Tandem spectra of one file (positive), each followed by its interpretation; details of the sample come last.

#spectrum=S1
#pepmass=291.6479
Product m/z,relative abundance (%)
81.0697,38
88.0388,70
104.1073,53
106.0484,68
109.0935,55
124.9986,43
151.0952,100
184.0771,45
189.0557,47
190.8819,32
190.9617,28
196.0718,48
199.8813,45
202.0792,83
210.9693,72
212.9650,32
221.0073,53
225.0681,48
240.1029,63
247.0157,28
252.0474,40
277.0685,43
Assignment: Low-mass fragments fit 88.0388 C3H6NO2+, 81.0697 C6H9+. Observed at 7.9 min.

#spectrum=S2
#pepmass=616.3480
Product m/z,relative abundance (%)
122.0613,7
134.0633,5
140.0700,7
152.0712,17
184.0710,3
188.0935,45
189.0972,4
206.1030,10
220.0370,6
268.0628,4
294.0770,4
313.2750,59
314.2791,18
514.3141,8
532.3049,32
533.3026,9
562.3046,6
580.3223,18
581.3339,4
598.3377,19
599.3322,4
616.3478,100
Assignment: Mass differences fit H2O to 598.3377. Ion C27H55NO12P+, likely [M+H]+ of C27H54NO12P; structure open. Likely class: Glycerophospholipids. Observed at 8.0 min.
Ranked candidates for C27H54NO12P [M+H]+: CCCCCCCCCCCCCCCC(=O)OCC(O)COP(=O)(O)OCCNCC1(O)OCC(O)C(O)C1O 0.18; CCCCCCCCCCCCCCCC(=O)OC(CO)COP(=O)(O)OCCNCC1(O)OCC(O)C(O)C1O 0.12; not listed 0.70

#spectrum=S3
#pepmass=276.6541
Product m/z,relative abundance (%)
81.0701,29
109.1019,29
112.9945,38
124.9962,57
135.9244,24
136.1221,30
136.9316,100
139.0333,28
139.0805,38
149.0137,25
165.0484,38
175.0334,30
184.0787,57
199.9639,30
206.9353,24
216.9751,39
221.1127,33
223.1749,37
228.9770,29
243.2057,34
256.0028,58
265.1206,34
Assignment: Unassigned. Observed at 8.3 min.

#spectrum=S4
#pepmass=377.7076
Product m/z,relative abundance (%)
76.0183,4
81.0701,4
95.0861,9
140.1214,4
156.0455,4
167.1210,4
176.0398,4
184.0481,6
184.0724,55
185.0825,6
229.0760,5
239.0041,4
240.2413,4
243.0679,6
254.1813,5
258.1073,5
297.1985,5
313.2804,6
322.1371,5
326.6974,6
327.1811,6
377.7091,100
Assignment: Low-mass fragments fit 95.0861 C7H11+, 81.0701 C6H9+. Observed at 8.3 min.

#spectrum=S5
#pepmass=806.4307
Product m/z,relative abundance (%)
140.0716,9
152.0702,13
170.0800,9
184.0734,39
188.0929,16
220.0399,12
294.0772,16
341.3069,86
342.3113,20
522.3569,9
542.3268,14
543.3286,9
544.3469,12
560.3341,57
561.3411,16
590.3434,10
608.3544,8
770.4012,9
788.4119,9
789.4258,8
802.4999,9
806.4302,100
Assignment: Low-mass fragments fit 140.0716 C7H10NO2+. Observed at 8.5 min.

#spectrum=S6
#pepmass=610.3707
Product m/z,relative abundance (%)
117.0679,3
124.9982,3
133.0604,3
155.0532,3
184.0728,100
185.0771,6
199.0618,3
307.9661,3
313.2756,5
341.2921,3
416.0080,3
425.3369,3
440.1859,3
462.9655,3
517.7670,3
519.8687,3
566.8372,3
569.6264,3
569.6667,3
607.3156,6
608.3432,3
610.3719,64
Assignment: Fragment formulas: 313.2756 C19H37O3+, 184.0728 C5H15NO4P+. Probably PC 21:1;O2, C29H56NO10P, as [M+H]+. Observed at 8.5 min.

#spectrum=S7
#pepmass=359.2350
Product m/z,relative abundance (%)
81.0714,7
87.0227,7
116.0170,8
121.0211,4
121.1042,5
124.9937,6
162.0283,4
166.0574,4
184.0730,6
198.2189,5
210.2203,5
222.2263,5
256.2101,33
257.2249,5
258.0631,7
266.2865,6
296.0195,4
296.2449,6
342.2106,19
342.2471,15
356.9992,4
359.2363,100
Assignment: Mass differences fit NH3 to 342.2106. Observed at 8.6 min.

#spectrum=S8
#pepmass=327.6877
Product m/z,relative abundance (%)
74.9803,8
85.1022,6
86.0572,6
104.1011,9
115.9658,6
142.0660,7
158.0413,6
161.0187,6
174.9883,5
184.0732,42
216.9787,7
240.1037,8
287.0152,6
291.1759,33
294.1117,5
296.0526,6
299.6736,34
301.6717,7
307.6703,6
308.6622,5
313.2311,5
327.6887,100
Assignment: Low-mass fragments fit 85.1022 C6H13+. Observed at 9.1 min.

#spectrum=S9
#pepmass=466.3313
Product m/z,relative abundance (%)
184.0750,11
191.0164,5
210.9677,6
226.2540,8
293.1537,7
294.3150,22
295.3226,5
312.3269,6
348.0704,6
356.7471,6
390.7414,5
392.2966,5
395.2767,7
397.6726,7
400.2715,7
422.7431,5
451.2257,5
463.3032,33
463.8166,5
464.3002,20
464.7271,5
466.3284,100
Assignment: Ion formula probably C23H49NO6P+. This scan alone may not settle the call. Observed at 9.2 min.

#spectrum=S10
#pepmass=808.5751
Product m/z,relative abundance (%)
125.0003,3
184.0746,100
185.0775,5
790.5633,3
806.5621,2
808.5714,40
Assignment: [M+H]+ of C42H82NO11P; a weak lead is CCCCCCCCCCCCCCCC(=O)OCC(COP(=O)([O-])OCC[N+](C)(C)C)OC(=O)CCCCCCCC1OOC(CCCCCCCC)O1 or something close to it. Likely class: Glycerophospholipids. Observed at 9.6 min.

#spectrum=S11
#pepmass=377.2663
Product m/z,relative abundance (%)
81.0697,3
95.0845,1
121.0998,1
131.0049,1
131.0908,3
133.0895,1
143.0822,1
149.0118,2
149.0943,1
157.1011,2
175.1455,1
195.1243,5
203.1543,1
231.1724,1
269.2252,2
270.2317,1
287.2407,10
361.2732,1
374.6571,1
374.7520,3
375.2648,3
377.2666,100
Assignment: Composition C21H38NaO4+; not identified further. This ion alone may not settle the call. Observed at 9.6 min.

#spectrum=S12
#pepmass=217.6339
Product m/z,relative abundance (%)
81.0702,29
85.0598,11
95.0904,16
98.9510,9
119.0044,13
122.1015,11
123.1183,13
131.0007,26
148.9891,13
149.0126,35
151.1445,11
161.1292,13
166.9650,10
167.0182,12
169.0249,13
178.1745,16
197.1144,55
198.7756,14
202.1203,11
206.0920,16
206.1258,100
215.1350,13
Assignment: No confident match or formula. Observed at 9.6 min.

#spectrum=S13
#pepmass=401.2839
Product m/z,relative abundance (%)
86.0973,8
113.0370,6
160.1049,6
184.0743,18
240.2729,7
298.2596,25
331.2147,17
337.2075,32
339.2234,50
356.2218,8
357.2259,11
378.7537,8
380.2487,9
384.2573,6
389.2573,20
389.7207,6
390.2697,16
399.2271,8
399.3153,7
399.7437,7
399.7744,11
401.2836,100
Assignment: Mass differences fit NH3 to 384.2573. Low-mass fragments fit 86.0973 C5H12N+. Observed at 10.0 min.

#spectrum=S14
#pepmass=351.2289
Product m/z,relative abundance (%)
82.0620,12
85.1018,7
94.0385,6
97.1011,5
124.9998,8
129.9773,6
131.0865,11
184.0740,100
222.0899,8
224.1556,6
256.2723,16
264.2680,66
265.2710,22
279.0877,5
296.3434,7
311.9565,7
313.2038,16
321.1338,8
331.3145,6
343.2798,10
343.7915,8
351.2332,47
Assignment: Low-mass fragments fit 131.0865 C10H11+, 97.1011 C7H13+, 85.1018 C6H13+. Observed at 10.0 min.

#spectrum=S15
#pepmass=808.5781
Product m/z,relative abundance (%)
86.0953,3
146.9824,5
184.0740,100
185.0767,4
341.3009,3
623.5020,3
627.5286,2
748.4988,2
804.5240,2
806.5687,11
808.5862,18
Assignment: Probably PC 38:6, C46H80NO8P, as [M+H]+. The selected precursor is its M+2 isotope peak. Observed at 10.2 min.

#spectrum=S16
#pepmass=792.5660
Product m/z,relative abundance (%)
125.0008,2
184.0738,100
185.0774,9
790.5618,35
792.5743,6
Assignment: Probably PC 34:2;O2, C42H80NO10P, as [M+H]+. The selected precursor is its M+2 isotope peak. Observed at 11.0 min.

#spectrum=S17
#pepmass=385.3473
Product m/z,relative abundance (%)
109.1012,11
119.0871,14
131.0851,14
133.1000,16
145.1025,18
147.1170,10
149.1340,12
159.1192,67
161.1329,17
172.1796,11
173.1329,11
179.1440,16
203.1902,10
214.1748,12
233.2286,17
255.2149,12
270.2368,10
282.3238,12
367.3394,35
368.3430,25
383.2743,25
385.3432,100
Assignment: Low-mass fragments fit 161.1329 C12H17+, 145.1025 C11H13+, 131.0851 C10H11+. Observed at 11.1 min.

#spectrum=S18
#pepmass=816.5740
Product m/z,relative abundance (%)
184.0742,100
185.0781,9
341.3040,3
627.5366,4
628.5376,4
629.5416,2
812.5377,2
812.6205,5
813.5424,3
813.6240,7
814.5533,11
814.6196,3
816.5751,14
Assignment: A weak lead: PC 36:3;O2, C44H82NO10P, [M+H]+. Observed at 11.2 min.

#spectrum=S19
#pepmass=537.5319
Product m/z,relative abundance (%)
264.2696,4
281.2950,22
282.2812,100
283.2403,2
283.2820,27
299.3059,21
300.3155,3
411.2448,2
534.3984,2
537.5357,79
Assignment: Fragments: 299.3059 C18H39N2O+, 282.2812 C18H36NO+, 281.2950 C18H37N2+. [M+H]+ of C34H68N2O2; a weak lead is N-[2-(hexadecanoylamino)ethyl]hexadecanamide, CCCCCCCCCCCCCCCC(=O)NCCNC(=O)CCCCCCCCCCCCCCC or something close to it. Likely class: Fatty Acyls. Observed at 11.7 min.
Ranked candidates for C34H68N2O2 [M+H]+: N-[2-(hexadecanoylamino)ethyl]hexadecanamide, CCCCCCCCCCCCCCCC(=O)NCCNC(=O)CCCCCCCCCCCCCCC 0.39; not listed 0.61

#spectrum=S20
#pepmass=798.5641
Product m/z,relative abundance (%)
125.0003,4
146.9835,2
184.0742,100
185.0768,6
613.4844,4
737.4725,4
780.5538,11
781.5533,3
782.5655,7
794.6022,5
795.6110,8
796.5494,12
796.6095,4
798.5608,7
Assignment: Mass differences fit H2O to 780.5538. Probably PC 36:4;O, C44H80NO9P, as [M+H]+. Observed at 11.8 min.

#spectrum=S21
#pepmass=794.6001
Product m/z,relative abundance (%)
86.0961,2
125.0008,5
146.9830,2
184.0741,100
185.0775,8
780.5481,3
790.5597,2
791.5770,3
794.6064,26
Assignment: Ion formula probably C46H83NO7P+. The selected precursor is its M+2 isotope peak. Observed at 11.8 min.

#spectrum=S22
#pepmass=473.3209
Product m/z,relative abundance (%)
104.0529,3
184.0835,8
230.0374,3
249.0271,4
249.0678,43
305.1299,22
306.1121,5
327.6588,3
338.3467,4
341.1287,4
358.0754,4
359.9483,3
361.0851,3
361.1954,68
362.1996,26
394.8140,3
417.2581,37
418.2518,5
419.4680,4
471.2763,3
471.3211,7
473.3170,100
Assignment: Mass differences fit C4H8 to 417.2581. Ion C29H46O3P+, likely [M+H]+ of C29H45O3P; structure open. Likely class: Benzene and substituted derivatives. This scan alone may not settle the call. Observed at 11.8 min.
Ranked candidates for C29H45O3P [M+H]+: CC(C)(C)c1ccc(OP(C)(=O)Oc2ccc(C(C)(C)C)cc2C(C)(C)C)c(C(C)(C)C)c1 0.20; bis(2,4-ditert-butylphenyl) methyl phosphite, COP(Oc1ccc(C(C)(C)C)cc1C(C)(C)C)Oc1ccc(C(C)(C)C)cc1C(C)(C)C 0.11; Cc1cc(C(C)(C)C)c(OP(O)Oc2ccc(C(C)(C)C)cc2C(C)(C)C)c(C(C)(C)C)c1 0.09; not listed 0.60

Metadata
Organism or sample type: Mus musculus
Acquired on: Bruker impact HD (Q-TOF)
Study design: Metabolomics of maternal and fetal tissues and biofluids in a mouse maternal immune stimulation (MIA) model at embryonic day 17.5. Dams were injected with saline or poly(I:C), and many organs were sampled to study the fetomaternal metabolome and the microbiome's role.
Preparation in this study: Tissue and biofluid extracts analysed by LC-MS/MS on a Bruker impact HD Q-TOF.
Run details: time: embryonic day 17.5; treatment: poly(I:C) (maternal immune stimulation); material: fetal liver
Project: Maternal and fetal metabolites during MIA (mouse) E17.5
